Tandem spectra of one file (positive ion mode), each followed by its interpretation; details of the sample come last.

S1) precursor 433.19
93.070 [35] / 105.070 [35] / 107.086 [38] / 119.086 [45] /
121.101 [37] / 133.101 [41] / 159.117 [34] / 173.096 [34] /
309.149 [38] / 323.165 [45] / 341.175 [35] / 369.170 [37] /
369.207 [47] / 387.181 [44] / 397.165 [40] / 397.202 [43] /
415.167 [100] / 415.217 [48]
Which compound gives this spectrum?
Low-mass fragments fit 159.117 C12H15+, 133.101 C10H13+, 121.101 C9H13+, 119.086 C9H11+, 107.086 C8H11+, 105.070 C8H9+, 93.070 C7H9+. Formula: undetermined. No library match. Eluted at 411 s.

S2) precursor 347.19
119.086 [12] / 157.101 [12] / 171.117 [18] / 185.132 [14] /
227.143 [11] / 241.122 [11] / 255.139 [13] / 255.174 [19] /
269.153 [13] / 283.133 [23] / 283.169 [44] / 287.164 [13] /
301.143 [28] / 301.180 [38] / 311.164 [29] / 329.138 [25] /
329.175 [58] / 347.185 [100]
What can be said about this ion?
Low-mass fragments fit 171.117 C13H15+, 119.086 C9H11+. Formula: undetermined. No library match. Eluted at 413 s.

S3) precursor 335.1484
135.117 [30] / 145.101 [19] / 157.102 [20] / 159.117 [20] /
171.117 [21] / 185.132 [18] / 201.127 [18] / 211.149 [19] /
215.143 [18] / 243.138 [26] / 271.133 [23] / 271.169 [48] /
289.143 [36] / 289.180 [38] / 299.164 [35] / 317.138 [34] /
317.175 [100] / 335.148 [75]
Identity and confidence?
Low-mass fragments fit 171.117 C13H15+, 159.117 C12H15+, 135.117 C10H15+. Formula: undetermined. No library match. Eluted at 414 s.

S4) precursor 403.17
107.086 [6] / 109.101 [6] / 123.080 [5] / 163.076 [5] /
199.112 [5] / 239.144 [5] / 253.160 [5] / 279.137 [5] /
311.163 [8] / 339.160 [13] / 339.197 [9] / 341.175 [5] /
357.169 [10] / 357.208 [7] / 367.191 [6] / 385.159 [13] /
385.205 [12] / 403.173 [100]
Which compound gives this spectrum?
Probably not a sample metabolite as such: calcium adduct ion, CaC17H33NO5S+. Eluted at 416 s.

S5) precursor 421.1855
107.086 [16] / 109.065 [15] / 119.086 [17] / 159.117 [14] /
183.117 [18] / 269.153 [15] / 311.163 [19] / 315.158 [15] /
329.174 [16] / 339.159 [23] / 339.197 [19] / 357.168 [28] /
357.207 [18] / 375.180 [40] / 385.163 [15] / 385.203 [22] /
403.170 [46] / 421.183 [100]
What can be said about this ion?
Low-mass fragments fit 159.117 C12H15+, 119.086 C9H11+, 109.065 C7H9O+, 107.086 C8H11+. Formula: undetermined. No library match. Eluted at 417 s.

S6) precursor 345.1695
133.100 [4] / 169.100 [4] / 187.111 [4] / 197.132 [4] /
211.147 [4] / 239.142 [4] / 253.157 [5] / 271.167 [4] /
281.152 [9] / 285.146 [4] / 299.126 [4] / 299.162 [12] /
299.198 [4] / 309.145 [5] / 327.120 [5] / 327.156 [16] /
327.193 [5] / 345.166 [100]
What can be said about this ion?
Formula: undetermined. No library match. Eluted at 418 s.

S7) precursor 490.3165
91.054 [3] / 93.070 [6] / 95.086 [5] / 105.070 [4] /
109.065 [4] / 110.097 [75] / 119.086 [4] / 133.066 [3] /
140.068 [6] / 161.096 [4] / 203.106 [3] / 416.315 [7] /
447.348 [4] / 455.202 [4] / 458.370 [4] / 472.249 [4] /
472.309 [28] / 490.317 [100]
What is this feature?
Low-mass fragments fit 119.086 C9H11+, 110.097 C7H12N+, 109.065 C7H9O+, 105.070 C8H9+, 95.086 C7H11+, 93.070 C7H9+. Formula: undetermined. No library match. Eluted at 422 s.

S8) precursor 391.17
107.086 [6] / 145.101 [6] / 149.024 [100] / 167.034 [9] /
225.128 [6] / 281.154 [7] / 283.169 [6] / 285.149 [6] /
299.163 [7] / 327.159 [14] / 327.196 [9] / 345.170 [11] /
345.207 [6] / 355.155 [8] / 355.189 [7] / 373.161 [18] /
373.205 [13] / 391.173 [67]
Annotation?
Probably not a sample metabolite as such: calcium adduct ion, CaC16H33NO5S+. Eluted at 423 s.

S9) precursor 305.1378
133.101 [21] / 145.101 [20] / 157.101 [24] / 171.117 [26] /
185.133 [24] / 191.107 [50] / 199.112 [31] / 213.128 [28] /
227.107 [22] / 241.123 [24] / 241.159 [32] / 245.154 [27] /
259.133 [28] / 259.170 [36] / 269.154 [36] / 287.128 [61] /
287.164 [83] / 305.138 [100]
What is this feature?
Low-mass fragments fit 171.117 C13H15+, 133.101 C10H13+. Formula: undetermined. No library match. Eluted at 423 s.

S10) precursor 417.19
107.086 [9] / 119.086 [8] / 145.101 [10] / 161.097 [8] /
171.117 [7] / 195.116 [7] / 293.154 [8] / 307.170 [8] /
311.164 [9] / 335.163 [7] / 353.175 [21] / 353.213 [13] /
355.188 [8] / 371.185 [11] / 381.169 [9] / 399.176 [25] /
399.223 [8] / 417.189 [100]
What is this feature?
Low-mass fragments fit 171.117 C13H15+, 119.086 C9H11+, 107.086 C8H11+. Formula: undetermined. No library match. Eluted at 424 s.

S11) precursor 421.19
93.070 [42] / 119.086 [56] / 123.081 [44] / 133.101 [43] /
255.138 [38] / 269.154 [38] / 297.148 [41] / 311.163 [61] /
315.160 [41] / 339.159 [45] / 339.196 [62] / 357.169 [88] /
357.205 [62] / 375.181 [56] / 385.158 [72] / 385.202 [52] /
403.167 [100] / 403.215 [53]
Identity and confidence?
Low-mass fragments fit 133.101 C10H13+, 123.081 C8H11O+, 119.086 C9H11+, 93.070 C7H9+. Formula: undetermined. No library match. Eluted at 424 s.

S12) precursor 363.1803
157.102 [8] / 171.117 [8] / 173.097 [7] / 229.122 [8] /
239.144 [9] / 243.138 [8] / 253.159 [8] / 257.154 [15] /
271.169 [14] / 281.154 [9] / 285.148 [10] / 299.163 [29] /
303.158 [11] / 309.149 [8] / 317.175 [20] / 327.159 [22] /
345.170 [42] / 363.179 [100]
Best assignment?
Low-mass fragments fit 171.117 C13H15+. Formula: undetermined. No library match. Eluted at 426 s.

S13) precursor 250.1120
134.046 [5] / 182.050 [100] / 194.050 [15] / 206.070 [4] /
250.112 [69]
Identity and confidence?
Formula: undetermined. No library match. Eluted at 427 s.

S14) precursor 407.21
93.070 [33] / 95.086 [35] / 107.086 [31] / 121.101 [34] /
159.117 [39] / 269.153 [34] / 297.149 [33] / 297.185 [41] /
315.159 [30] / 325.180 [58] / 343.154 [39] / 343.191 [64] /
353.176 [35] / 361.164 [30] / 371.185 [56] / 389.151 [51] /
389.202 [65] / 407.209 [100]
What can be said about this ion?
Low-mass fragments fit 159.117 C12H15+, 121.101 C9H13+, 107.086 C8H11+, 95.086 C7H11+, 93.070 C7H9+. Formula: undetermined. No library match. Eluted at 428 s.

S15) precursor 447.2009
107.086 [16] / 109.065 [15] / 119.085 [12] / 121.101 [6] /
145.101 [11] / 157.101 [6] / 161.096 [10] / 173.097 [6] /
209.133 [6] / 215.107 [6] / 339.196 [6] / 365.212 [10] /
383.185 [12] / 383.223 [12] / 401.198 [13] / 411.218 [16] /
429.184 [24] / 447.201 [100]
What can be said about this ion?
Low-mass fragments fit 121.101 C9H13+, 119.085 C9H11+, 109.065 C7H9O+, 107.086 C8H11+. Formula: undetermined. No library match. Eluted at 430 s.

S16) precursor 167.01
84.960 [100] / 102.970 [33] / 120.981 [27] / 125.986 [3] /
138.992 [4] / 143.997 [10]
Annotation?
Probably not a sample metabolite as such: calcium adduct ion, CaC3H8N2O2Na+. Eluted at 433 s.

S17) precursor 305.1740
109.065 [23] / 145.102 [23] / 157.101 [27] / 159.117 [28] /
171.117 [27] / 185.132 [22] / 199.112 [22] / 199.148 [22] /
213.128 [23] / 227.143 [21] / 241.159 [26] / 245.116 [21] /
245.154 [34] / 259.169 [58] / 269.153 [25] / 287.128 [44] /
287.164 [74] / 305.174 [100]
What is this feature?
Low-mass fragments fit 171.117 C13H15+, 159.117 C12H15+, 109.065 C7H9O+. Formula: undetermined. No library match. Eluted at 434 s.

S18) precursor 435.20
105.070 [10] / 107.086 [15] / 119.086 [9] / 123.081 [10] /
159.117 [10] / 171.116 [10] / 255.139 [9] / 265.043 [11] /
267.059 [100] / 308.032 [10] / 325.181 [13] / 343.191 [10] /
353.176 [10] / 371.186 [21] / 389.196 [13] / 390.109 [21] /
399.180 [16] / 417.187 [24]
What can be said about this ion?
Low-mass fragments fit 171.116 C13H15+, 159.117 C12H15+, 123.081 C8H11O+, 119.086 C9H11+, 107.086 C8H11+, 105.070 C8H9+. Formula: undetermined. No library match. Eluted at 434 s.

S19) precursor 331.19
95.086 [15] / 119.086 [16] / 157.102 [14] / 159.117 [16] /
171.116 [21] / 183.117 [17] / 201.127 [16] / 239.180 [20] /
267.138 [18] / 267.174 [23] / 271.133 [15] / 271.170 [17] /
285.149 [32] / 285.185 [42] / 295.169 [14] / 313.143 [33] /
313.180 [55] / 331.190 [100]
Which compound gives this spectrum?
Low-mass fragments fit 171.116 C13H15+, 159.117 C12H15+, 119.086 C9H11+, 95.086 C7H11+. Formula: undetermined. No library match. Eluted at 434 s.

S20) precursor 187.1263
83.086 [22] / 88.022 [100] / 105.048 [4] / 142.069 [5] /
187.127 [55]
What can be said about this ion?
Low-mass fragments fit 83.086 C6H11+. Formula: undetermined. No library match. Eluted at 435 s.

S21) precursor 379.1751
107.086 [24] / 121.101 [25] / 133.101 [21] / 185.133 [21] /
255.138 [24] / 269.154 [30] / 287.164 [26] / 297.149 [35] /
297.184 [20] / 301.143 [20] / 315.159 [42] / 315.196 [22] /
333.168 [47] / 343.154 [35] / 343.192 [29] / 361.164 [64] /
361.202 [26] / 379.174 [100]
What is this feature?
Low-mass fragments fit 133.101 C10H13+, 121.101 C9H13+, 107.086 C8H11+. Formula: undetermined. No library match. Eluted at 435 s.

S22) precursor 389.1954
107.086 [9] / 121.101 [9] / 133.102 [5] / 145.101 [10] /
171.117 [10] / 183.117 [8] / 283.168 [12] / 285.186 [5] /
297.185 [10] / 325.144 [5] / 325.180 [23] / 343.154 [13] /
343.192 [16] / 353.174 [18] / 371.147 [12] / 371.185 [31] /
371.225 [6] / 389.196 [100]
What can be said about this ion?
Low-mass fragments fit 171.117 C13H15+, 133.102 C10H13+, 121.101 C9H13+, 107.086 C8H11+. Formula: undetermined. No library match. Eluted at 436 s.

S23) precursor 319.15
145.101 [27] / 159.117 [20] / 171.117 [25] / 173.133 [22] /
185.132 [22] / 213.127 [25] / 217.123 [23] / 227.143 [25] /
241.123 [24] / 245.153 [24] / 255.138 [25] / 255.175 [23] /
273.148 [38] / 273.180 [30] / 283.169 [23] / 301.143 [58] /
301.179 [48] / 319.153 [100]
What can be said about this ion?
Formula: undetermined. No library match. Eluted at 441 s.

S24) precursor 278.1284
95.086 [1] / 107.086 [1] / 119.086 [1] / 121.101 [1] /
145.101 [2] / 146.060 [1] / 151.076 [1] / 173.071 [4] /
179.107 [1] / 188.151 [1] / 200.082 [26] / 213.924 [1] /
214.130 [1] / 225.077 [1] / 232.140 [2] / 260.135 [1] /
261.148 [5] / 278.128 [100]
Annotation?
Low-mass fragments fit 107.086 C8H11+, 95.086 C7H11+. Formula: undetermined. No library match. Eluted at 442 s.

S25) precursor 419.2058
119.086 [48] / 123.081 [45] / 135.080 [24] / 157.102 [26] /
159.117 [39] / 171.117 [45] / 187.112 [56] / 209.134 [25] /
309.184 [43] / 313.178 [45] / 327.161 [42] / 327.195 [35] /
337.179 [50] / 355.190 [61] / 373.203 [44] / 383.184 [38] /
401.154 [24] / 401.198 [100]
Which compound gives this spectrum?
Low-mass fragments fit 171.117 C13H15+, 159.117 C12H15+, 135.080 C9H11O+, 123.081 C8H11O+, 119.086 C9H11+. Formula: undetermined. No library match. Eluted at 443 s.

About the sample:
Source given for the study: environmental samples
Acquired on: Q Exactive
Preparation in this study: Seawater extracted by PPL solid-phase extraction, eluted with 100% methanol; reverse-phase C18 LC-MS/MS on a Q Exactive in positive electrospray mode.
Latitude and longitude as deposited: 34.85 N, 121.51 W
Extract: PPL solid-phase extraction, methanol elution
Material: seawater dissolved organic matter
Method: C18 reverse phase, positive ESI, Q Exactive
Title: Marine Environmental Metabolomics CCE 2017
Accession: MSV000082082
